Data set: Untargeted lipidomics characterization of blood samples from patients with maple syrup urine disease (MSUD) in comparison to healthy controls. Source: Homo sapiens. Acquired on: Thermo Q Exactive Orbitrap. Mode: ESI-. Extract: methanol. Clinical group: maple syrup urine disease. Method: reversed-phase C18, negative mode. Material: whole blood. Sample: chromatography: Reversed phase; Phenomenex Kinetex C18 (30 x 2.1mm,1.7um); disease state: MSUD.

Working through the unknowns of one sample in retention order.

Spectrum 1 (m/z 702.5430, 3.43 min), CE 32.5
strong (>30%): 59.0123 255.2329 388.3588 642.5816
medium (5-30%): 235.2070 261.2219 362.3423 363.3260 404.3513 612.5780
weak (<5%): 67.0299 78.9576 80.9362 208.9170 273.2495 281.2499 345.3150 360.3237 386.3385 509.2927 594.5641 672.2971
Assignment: Tentative formulas, best first: C41H72N3O6-, score 0.67. Top candidate: [M-H]- of C41H73N3O6. Under C41H72N3O6-: main product ions: 388.3588 C26H46NO-, 363.3260 C24H43O2-, 362.3423 C24H44NO-, 345.3150 C24H41O-, 261.2219 C18H29O-, 255.2329 C16H31O2-, 235.2070 C16H27O-.

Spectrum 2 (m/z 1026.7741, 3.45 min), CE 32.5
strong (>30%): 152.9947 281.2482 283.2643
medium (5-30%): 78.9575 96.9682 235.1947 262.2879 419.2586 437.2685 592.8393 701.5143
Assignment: Tentatively CCCCCCCCC=CCCCCCCCC(=O)OC(COC(=O)CCCCCCCCCCCCCCCCC)COP(=O)(O)OCC(NC(=O)CCCCCCCCCCCCCCC)C(=O)O or a related isomer (C58H110NO11P, [M-H]-). Likely class: Glycerophospholipids.
Possible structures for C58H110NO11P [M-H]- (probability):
  38% CCCCCCCCC=CCCCCCCCC(=O)OC(COC(=O)CCCCCCCCCCCCCCCCC)COP(=O)(O)OCC(NC(=O)CCCCCCCCCCCCCCC)C(=O)O
  62% not listed
Fragment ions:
  m/z 437.2685 C28H37O4-
  m/z 419.2586 C28H35O3-
  m/z 283.2643 C18H35O2-
  m/z 281.2482 C18H33O2-
  m/z 152.9947 C3H6O5P-

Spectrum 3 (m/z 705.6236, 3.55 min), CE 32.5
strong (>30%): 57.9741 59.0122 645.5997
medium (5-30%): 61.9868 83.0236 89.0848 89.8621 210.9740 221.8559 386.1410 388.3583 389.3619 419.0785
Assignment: Tentative composition C44H82NO5-. The selected precursor is its M+1 isotope peak.
